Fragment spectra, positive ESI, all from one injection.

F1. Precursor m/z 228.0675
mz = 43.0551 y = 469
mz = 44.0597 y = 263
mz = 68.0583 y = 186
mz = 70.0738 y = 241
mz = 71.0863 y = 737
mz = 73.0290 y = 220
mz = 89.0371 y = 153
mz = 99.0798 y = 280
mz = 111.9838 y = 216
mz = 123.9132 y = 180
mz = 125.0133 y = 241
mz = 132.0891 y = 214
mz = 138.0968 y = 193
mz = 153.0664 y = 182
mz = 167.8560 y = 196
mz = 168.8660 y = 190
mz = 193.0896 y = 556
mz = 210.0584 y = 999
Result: Low-mass fragments fit 73.0290 C3H5O2+, 43.0551 C3H7+.

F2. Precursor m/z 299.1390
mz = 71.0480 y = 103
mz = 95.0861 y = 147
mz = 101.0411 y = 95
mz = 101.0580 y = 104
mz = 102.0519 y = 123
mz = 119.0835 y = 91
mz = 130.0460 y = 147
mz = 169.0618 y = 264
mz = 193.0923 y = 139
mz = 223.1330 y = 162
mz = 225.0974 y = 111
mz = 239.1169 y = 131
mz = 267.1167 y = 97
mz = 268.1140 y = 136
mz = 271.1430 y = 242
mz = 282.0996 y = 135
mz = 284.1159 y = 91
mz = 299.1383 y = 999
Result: Tentative composition C17H19N2O3+.
Peak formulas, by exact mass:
71.0480: C4H7O+
95.0861: C7H11+
169.0618: C7H9N2O3+
239.1169: C15H15N2O+
271.1430: C16H19N2O2+
299.1383: C17H19N2O3+ (precursor)

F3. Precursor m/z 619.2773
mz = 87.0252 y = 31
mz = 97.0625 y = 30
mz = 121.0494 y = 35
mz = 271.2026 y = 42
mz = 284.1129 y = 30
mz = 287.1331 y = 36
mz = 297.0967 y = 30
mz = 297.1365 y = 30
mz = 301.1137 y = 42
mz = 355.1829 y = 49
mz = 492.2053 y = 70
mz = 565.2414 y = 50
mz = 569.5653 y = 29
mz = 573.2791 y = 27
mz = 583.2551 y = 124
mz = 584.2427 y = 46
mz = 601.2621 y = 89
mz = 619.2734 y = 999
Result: Neutral losses: H2O + NH3 to 584.2427, 2 H2O to 583.2551.

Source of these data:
Source: Homo sapiens
Acquired on: 6545 Q-TOF LC/MS
Data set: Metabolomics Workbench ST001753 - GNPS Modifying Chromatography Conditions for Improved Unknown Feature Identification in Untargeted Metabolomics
Keywords: GNPS
MassIVE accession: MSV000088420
